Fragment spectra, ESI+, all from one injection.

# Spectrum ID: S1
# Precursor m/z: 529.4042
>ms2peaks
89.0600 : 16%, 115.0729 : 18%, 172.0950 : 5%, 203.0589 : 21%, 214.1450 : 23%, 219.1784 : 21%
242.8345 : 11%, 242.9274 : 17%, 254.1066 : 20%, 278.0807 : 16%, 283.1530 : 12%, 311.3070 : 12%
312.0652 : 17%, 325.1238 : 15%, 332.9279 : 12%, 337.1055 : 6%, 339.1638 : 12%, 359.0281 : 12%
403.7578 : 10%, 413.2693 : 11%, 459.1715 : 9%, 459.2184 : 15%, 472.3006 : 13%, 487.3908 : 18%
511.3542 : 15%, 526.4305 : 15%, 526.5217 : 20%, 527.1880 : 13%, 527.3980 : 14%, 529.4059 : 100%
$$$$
Losses from the precursor: C2H2O to 487.3908. By mass alone: 89.0600 C4H9O2+. RT 8.1 min.

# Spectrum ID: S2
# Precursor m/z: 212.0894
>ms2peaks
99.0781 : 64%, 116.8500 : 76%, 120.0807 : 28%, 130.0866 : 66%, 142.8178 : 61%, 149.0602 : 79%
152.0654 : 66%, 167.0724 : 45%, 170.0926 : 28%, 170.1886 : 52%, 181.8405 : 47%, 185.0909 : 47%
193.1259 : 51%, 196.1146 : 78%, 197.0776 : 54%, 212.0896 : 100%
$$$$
Ion formula C8H15NNaO4+; adduct and structure open. Another ion of the same compound would help confirm this. Much of the strong signal is not assigned to this ion. RT 8.0 min.

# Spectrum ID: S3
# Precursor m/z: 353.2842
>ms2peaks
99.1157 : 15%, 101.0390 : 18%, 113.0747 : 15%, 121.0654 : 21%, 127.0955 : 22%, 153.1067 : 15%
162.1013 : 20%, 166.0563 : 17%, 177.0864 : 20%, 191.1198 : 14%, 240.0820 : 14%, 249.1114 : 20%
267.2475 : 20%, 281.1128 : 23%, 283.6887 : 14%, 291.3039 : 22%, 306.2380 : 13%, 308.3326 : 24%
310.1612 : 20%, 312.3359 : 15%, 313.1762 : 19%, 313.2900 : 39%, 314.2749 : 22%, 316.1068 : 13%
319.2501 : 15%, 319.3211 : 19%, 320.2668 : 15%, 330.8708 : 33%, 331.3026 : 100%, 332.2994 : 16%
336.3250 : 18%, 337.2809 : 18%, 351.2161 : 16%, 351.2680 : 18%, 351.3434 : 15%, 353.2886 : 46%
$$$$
By mass alone: 101.0390 C8H5+, 99.1157 C7H15+. RT 8.3 min.

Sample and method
Organism: Homo sapiens
Mass spectrometer: maXis (Bruker Daltonics maXis series)
Preparation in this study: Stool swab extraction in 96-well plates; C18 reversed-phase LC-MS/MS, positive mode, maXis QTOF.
Material: human stool
Study: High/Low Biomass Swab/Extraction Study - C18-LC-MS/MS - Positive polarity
